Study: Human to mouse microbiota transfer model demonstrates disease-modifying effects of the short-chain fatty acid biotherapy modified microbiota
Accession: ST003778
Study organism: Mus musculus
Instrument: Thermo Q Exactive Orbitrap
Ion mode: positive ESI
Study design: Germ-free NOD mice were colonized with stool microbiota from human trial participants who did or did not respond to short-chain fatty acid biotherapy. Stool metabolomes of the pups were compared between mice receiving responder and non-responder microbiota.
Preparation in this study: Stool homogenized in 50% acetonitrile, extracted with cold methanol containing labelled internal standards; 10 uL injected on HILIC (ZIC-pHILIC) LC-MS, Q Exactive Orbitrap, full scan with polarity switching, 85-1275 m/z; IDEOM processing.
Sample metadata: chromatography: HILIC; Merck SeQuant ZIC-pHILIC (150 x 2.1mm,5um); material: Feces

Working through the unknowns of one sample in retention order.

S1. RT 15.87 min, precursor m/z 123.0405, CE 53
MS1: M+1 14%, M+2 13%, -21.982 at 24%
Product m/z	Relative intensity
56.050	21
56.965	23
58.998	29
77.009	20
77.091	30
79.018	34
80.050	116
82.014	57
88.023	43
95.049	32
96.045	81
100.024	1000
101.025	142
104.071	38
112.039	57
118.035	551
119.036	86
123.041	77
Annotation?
Reads as magnesium adduct ion (MgC4H7N2O+).

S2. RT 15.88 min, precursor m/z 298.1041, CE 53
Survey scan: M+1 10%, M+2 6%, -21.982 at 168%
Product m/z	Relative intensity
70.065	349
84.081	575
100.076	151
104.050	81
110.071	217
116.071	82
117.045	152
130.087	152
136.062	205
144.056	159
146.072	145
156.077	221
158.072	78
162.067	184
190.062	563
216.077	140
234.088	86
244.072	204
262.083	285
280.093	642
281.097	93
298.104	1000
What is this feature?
Mass differences fit H2O to 280.093, 2 H2O to 262.083, 3 H2O to 244.072, CH2O2 + H2O to 234.088. Fragments with one fitting formula: 156.077 C6H10N3O2+, 136.062 C5H6N5+, 110.071 C5H8N3+, 84.081 C5H10N+, 70.065 C4H8N+. Often a marker: 136.062 (protonated adenine), 110.071 (histidine immonium), 84.081 (lysine or pipecolate immonium); isomers are possible.

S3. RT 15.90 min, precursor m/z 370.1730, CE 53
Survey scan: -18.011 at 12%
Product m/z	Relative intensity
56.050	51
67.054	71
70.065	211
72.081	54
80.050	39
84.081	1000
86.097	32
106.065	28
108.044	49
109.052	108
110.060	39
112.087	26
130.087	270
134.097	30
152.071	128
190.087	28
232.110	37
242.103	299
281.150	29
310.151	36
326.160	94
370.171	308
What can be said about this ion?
Fragments with one fitting formula: 152.071 C8H10NO2+, 130.087 C6H12NO2+, 84.081 C5H10N+, 70.065 C4H8N+, 67.054 C5H7+. Often a marker: 84.081 (lysine or pipecolate immonium), 70.065 (proline immonium); isomers are possible.

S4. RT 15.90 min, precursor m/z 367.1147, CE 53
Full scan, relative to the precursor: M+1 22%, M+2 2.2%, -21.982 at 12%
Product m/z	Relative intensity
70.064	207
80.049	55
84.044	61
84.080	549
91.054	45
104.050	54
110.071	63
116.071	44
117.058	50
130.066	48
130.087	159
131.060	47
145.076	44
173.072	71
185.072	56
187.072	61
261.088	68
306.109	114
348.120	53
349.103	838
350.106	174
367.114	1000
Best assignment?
Mass differences fit H2O to 349.103. Fragments with one fitting formula: 131.060 C8H7N2+, 130.087 C6H12NO2+, 130.066 C9H8N+, 110.071 C5H8N3+, 104.050 C7H6N+.

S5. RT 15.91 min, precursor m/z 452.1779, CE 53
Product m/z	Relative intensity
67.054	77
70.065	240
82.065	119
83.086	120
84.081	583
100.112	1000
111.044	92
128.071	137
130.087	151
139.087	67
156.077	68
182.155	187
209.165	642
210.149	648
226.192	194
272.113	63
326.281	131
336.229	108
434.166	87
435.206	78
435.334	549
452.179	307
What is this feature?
Fragments with one fitting formula: 130.087 C6H12NO2+, 128.071 C6H10NO2+, 100.112 C6H14N+, 84.081 C5H10N+, 70.065 C4H8N+. Often a marker: 84.081 (lysine or pipecolate immonium), 70.065 (proline immonium); isomers are possible. The spectrum may be mixed.

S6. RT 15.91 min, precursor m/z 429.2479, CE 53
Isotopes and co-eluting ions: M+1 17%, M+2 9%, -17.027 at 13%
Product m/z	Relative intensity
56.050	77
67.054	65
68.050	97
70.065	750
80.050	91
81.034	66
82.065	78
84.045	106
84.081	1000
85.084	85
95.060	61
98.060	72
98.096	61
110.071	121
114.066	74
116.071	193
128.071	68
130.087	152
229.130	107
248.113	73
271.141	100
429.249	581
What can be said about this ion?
Fragments with one fitting formula: 130.087 C6H12NO2+, 116.071 C5H10NO2+, 110.071 C5H8N3+, 84.081 C5H10N+, 70.065 C4H8N+. Often a marker: 84.081 (lysine or pipecolate immonium), 70.065 (proline immonium); isomers are possible. Ranked ion formulas (unconfirmed): C21H34N4NaO4+ (96% of fragment height).

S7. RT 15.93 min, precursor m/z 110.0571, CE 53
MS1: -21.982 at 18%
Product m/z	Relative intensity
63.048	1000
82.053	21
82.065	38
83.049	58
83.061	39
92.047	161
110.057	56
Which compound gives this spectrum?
Mass differences fit H2O to 92.047.

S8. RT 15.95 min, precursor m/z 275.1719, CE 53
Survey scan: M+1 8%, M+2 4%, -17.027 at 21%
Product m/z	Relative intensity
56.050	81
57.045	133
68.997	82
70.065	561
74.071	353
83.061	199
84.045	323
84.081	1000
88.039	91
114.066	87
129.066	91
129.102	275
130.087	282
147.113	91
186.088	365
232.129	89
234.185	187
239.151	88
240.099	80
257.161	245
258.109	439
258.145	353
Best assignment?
Mass differences fit NH3 to 258.145, H2O to 257.161. Tentatively Gln-Lys, NCCCCC(NC(=O)C(N)CCC(N)=O)C(=O)O or a related isomer (C11H22N4O4, [M+H]+).
Candidates for C11H22N4O4 [M+H]+, with the chance of each: Gln-Lys, NCCCCC(NC(=O)C(N)CCC(N)=O)C(=O)O 33% | other 67%
